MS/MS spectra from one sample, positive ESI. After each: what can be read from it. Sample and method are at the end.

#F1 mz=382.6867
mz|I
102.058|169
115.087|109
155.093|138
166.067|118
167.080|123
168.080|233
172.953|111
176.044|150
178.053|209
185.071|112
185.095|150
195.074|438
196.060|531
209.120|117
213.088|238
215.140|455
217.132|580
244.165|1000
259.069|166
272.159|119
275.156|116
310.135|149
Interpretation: Low-mass fragments fit 115.087 C5H11N2O+. No formula scored well. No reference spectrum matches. Elutes at 2.5 min.

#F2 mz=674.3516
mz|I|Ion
130.051|28|
143.119|40|
147.077|80|C5H11N2O3+
171.111|40|
227.105|45|C11H11N6+
233.129|179|C13H17N2O2+
234.129|50|C17H16N+
244.129|1000|
244.208|28|
245.130|128|
246.134|32|
261.123|112|C14H17N2O3+
268.163|39|
407.194|87|
504.245|153|C24H34N5O7+
505.247|67|
Interpretation: [M+H]+ of C32H47N7O9; a weak lead is CC(N)C(=O)NC(C(=O)N1CCCC1C(=O)NC(Cc1ccc(O)cc1)C(=O)N1CCCC1C(=O)NC(CCC(N)=O)C(=O)O)C(C)C or something close to it. (p = 0.50). Elutes at 2.6 min.
Chance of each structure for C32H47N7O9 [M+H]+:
CC(N)C(=O)NC(C(=O)N1CCCC1C(=O)NC(Cc1ccc(O)cc1)C(=O)N1CCCC1C(=O)NC(CCC(N)=O)C(=O)O)C(C)C (0.35)
none of these (0.65)

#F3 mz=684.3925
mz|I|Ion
115.081|72|
167.058|75|
213.155|71|
215.000|89|
215.135|219|
230.115|886|C10H12N7+
231.110|76|
243.131|760|C6H19N4O6+
244.133|85|
288.049|66|
320.212|71|C21H26N3+
329.181|86|
356.216|411|
357.206|118|
375.041|78|
390.901|76|
391.860|74|
455.303|91|C26H39N4O3+
456.281|120|
458.546|96|
540.009|119|
622.029|1000|
Interpretation: Likely formula C31H53N7O10 ([M+H]+, ion C31H54N7O10+). Class: Carboxylic acids and derivatives. A better scan would help confirm this. (p = 0.87). Elutes at 3.1 min.

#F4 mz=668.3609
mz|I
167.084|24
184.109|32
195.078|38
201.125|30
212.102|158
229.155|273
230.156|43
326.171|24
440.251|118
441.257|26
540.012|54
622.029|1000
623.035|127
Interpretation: Likely formula C30H49N7O10 ([M+H]+, ion C30H50N7O10+). Some main peaks are unassigned, so the spectrum may be mixed. Elutes at 3.2 min.

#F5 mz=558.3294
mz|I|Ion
111.079|112|
112.083|83|
126.054|67|C6H8NO2+
143.067|104|
171.149|73|C9H19N2O+
199.141|136|
221.116|64|C13H17O3+
263.137|1000|
264.139|183|
315.664|67|
320.093|67|
349.998|75|
360.194|927|C21H28O5+•
361.194|202|
398.018|69|
401.698|68|
416.194|76|C20H26N5O5+
460.898|82|
520.782|86|
523.322|67|
539.991|83|
542.144|66|
Interpretation: Ion formula probably C29H44N5O6+. (p = 0.62). Elutes at 3.3 min.

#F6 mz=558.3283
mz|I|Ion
98.061|63|
141.100|49|
171.152|107|
171.202|43|
195.112|83|C10H15N2O2+
196.114|42|
199.142|69|
217.041|47|
250.140|55|C9H20N3O5+
263.138|1000|C14H19N2O3+
264.141|183|
318.836|43|
338.199|46|
343.164|46|C19H23N2O4+
360.193|895|
361.195|179|
379.188|44|
388.245|51|
401.689|54|
411.215|53|
446.219|66|
509.741|51|
Interpretation: [M+H]+ of C29H43N5O6; a weak lead is CC(C)C(N)C(=O)NC(C(=O)N1CCCC1C(=O)N1CCCC1C(=O)NC(Cc1ccccc1)C(=O)O)C(C)C or something close to it. Class: Polypeptides. (p = 0.64). Elutes at 3.3 min.
Chance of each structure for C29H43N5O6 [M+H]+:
CC(C)C(N)C(=O)NC(C(=O)N1CCCC1C(=O)N1CCCC1C(=O)NC(Cc1ccccc1)C(=O)O)C(C)C (0.64)
none of these (0.36)

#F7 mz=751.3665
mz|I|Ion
136.075|193|C8H10NO+
166.087|310|
169.137|128|
181.096|204|C9H13N2O2+
197.128|218|C10H17N2O2+
233.130|487|
261.124|319|C14H17N2O3+
262.132|155|C17H16N3+
263.141|710|C17H17N3+•
264.142|227|
326.169|591|C15H24N3O5+
327.173|203|
342.182|247|
360.186|310|
374.174|183|C24H24NO3+
392.189|149|
461.240|154|
462.243|117|
489.234|987|C24H33N4O7+
490.235|297|
622.025|203|
751.367|1000|C38H51N6O10+ precursor
Interpretation: [M+H]+ of C38H50N6O10; probably CC(C)C(NC(=O)C1CCCN1C(=O)C(N)Cc1ccc(O)cc1)C(=O)NC(CCC(=O)O)C(=O)N1CCCC1C(=O)NC(Cc1ccccc1)C(=O)O or a near isomer. (p = 0.75). Elutes at 3.4 min.
Chance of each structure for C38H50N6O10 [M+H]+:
CC(C)C(NC(=O)C1CCCN1C(=O)C(N)Cc1ccc(O)cc1)C(=O)NC(CCC(=O)O)C(=O)N1CCCC1C(=O)NC(Cc1ccccc1)C(=O)O (0.75)
none of these (0.25)

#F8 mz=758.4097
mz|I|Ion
171.111|49|
199.107|81|C9H15N2O3+
217.132|216|
227.104|304|C11H11N6+
228.105|68|
229.119|87|
245.129|109|C14H17N2O2+
247.129|97|
268.167|95|
316.167|41|
326.166|42|
344.181|1000|
345.189|161|
346.195|51|
415.237|37|
443.226|35|
491.243|36|
588.307|340|C34H42N3O6+
589.305|135|
622.038|53|
659.346|59|
758.408|55|C37H56N7O10+ precursor
Interpretation: Likely formula C37H55N7O10 ([M+H]+, ion C37H56N7O10+). (p = 0.86). Elutes at 3.4 min.
Chance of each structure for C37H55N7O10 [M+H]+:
CC(NC(=O)C(N)C(C)C)C(=O)N1CCCC1C(=O)NC(Cc1ccccc1)C(=O)N1CCCC1C(=O)NC(CCC(=O)O)C(=O)NC(C(=O)O)C(C)C (in silico) (0.22)
none of these (0.78)

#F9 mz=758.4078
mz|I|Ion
199.105|110|C7H13N5O2+•
217.136|172|
227.102|333|C10H15N2O4+
228.106|78|
245.131|129|C19H17+
247.126|49|
268.169|163|C18H22NO+
273.161|41|C16H21N2O2+
298.185|46|
344.182|1000|
345.187|95|
346.189|40|
387.238|43|
458.178|54|
471.242|45|
491.243|108|
588.299|289|
589.304|60|
622.032|129|
659.343|40|
660.351|49|
758.408|42|C37H56N7O10+ precursor
Interpretation: Likely formula C37H55N7O10 ([M+H]+, ion C37H56N7O10+). (p = 0.84). Elutes at 3.5 min.
Chance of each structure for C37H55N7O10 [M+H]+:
CC(NC(=O)C(N)C(C)C)C(=O)N1CCCC1C(=O)NC(Cc1ccccc1)C(=O)N1CCCC1C(=O)NC(CCC(=O)O)C(=O)NC(C(=O)O)C(C)C (in silico) (0.22)
none of these (0.78)

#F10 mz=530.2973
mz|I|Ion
127.087|273|C6H11N2O+
155.080|719|C5H9N5O+•
156.088|60|C5H10N5O+
178.135|71|
195.115|164|
217.127|69|
229.153|1000|
230.117|92|C14H16NO2+
230.153|214|C15H20NO+
237.076|59|
274.153|97|C15H20N3O2+
284.134|198|C11H18N5O4+
291.164|60|C11H23N4O5+
291.184|61|C20H23N2+
298.139|72|C13H20N3O5+
303.192|88|C14H27N2O5+
337.097|63|
337.202|73|
377.237|102|C16H33N4O6+
422.979|63|
426.878|75|
438.674|62|
Interpretation: Ion formula probably C27H40N5O6+. (p = 0.55). Elutes at 3.5 min.
Chance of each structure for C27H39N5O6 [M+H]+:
CCC(C)C(NC(=O)C1CCCN1C(=O)C(Cc1ccccc1)NC(=O)C1CCCN1C(=O)CN)C(=O)O (0.11)
CC=C(NC(=O)C(C)N)C(=O)NC(Cc1ccccc1)C(=O)N1CCCC1C(=O)NC(CC(C)C)C(=O)O (in silico) (0.05)
none of these (0.84)

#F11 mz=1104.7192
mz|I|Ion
149.054|49|
181.116|44|
184.101|58|
243.137|61|
257.070|59|
282.293|46|
300.287|54|C18H38NO2+
333.179|48|
357.203|70|C15H34O7P+
441.278|58|
495.328|46|C28H47O7+
509.316|50|C32H46O3P+
607.400|50|
646.623|71|C39H85NO3P+
664.625|105|C42H82NO4+
665.615|104|
681.631|50|C43H86O3P+
682.638|1000|
682.893|51|
683.638|583|
684.653|154|
685.642|69|
Interpretation: Ion formula probably C54H107NO19P+. (p = 0.57). Elutes at 6.8 min.
Chance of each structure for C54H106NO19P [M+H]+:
MIPC-D (C24), CCCCCCCCCCCCCCCCCCCCCC(O)C(O)C(=O)NC(COP(=O)(O)OC1C(O)C(O)C(O)C(O)C1OC1OC(CO)C(O)C(O)C1O)C(O)C(O)CCCCCCCCCCCCCC (0.20)
none of these (0.80)

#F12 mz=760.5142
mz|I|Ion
109.104|99|
135.080|99|C9H11O+
135.116|149|C10H15+
153.092|151|
184.074|1000|C5H15NO4P+
193.156|146|
196.126|99|
234.150|100|
245.222|119|
274.117|109|
292.160|107|
295.165|140|C13H28O5P+
297.672|115|
310.099|118|
425.162|99|
523.335|144|
575.509|955|
576.500|368|C36H66NO4+
576.538|132|
577.518|117|C37H69O4+
631.434|114|C34H64O8P+
758.567|170|
Interpretation: Probably PS 34:2, C40H74NO10P, as [M+H]+. (p = 0.74). Elutes at 7.8 min.

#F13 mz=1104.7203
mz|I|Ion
127.072|26|
173.127|30|
191.104|25|
265.253|65|C18H33O+
300.289|44|C18H38NO2+
326.270|27|
382.372|26|
564.739|28|
592.408|32|
647.632|27|
664.638|63|
665.619|62|
666.641|26|
680.646|37|
681.676|32|
682.633|1000|C42H84NO5+
682.722|59|C48H92N+
683.565|30|
683.641|539|
684.643|181|
685.647|32|
789.455|27|
Interpretation: [M+H]+ of C54H106NO19P; a weak lead is MIPC-D (C24), CCCCCCCCCCCCCCCCCCCCCC(O)C(O)C(=O)NC(COP(=O)(O)OC1C(O)C(O)C(O)C(O)C1OC1OC(CO)C(O)C(O)C1O)C(O)C(O)CCCCCCCCCCCCCC or something close to it. (p = 0.52). Elutes at 8.0 min.
Chance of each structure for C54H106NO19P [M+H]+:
MIPC-D (C24), CCCCCCCCCCCCCCCCCCCCCC(O)C(O)C(=O)NC(COP(=O)(O)OC1C(O)C(O)C(O)C(O)C1OC1OC(CO)C(O)C(O)C1O)C(O)C(O)CCCCCCCCCCCCCC (0.13)
none of these (0.87)

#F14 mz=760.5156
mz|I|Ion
109.102|61|C8H13+
123.115|105|
137.077|63|
137.132|89|C10H17+
150.103|64|
184.073|1000|C5H15NO4P+
233.122|81|
236.170|66|
251.120|96|
273.181|69|
281.054|68|
287.118|67|
313.276|62|
337.272|75|C21H37O3+
350.268|99|C21H36NO3+
498.096|59|
575.509|692|
576.511|274|
577.513|104|
744.033|74|
757.519|114|
758.539|61|
Interpretation: Likely formula C40H74NO10P ([M+H]+, ion C40H75NO10P+). Class: Glycerophospholipids. A better scan would help confirm this. (p = 0.88). Elutes at 8.0 min.

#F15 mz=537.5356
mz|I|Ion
112.078|31|
135.079|35|
140.064|43|
147.082|34|
159.117|58|C12H15+
171.116|68|C13H15+
188.107|31|
189.157|38|
195.119|39|
242.073|38|
281.295|93|C18H37N2+
282.279|1000|C18H36NO+
283.281|172|
298.269|34|
299.309|142|
300.312|50|
315.155|31|
340.360|32|
364.167|38|
392.383|36|
483.399|32|
497.291|40|
Interpretation: [M+H]+ of C34H68N2O2; a weak lead is N-[2-(hexadecanoylamino)ethyl]hexadecanamide, CCCCCCCCCCCCCCCC(=O)NCCNC(=O)CCCCCCCCCCCCCCC or something close to it. A better scan would help confirm this. (p = 0.67). Elutes at 8.3 min.
Chance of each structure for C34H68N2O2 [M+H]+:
N-[2-(hexadecanoylamino)ethyl]hexadecanamide, CCCCCCCCCCCCCCCC(=O)NCCNC(=O)CCCCCCCCCCCCCCC (0.67)
none of these (0.33)

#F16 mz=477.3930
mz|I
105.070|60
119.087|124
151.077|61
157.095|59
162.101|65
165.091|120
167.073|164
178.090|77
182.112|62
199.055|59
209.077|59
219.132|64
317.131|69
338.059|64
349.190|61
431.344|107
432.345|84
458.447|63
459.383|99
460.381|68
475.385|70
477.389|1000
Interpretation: Losses from the precursor: H2O to 459.383. Low-mass fragments fit 105.070 C8H9+. No formula scored well. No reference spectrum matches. Elutes at 8.4 min.

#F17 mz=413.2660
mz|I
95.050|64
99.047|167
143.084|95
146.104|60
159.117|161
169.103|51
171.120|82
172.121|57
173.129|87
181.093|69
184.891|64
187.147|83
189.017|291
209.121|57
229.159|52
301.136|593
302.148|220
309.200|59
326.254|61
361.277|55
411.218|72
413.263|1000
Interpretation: Composition C24H38NaO4+; not identified further. Elutes at 8.4 min.

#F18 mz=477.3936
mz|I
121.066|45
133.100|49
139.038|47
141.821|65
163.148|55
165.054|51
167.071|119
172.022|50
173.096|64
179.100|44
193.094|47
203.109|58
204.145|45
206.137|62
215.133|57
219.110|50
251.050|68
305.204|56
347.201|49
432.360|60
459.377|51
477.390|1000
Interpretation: Ion formula probably C30H53O4+. Elutes at 8.5 min.

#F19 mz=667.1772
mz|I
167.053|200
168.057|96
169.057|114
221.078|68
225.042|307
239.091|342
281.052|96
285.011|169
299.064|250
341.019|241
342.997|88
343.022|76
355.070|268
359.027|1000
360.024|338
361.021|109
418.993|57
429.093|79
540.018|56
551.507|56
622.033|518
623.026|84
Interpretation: Reads as siloxane background ion. (p = 0.95). Elutes at 8.7 min.

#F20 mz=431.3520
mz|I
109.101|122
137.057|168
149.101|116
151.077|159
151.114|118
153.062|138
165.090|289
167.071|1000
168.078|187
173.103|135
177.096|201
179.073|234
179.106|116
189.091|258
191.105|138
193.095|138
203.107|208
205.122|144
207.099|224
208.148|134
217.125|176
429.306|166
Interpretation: Ion formula probably C28H47O3+. Elutes at 9.0 min.

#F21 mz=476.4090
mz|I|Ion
151.077|99|
165.053|116|
167.070|1000|C9H11O3+
168.075|125|
175.073|71|
177.088|86|
179.070|77|C10H11O3+
179.102|82|
188.085|70|
189.090|106|C12H13O2+
193.084|123|
193.117|54|
203.104|92|
203.147|63|
207.100|157|C12H15O3+
217.121|62|C14H17O2+
221.118|124|C13H17O3+
235.132|76|C14H19O3+
291.195|50|C18H27O3+
413.344|56|
431.348|320|
432.351|123|
Interpretation: Ion formula probably C30H54NO3+. A better scan would help confirm this. (p = 0.80). Elutes at 9.1 min.

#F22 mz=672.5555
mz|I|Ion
111.045|85|C6H7O2+
135.114|91|
150.061|52|
159.874|38|
163.116|37|
165.003|46|
165.090|1000|C10H13O2+
166.098|150|C10H14O2+•
181.121|421|C11H17O2+
182.122|55|
217.120|70|
233.126|48|
245.146|50|
367.222|57|
386.262|40|
423.367|39|
427.351|69|
428.364|42|
429.377|117|
430.376|80|
513.252|47|
609.480|45|
Interpretation: Ion formula probably C42H74NO5+. A better scan would help confirm this. (p = 0.82). Elutes at 9.6 min.

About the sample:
Acquired on: maXis
Run details: run type: blank; method: maXis Q-TOF, C18, positive ESI
Project: 3DAtta texana fungus garden
Repository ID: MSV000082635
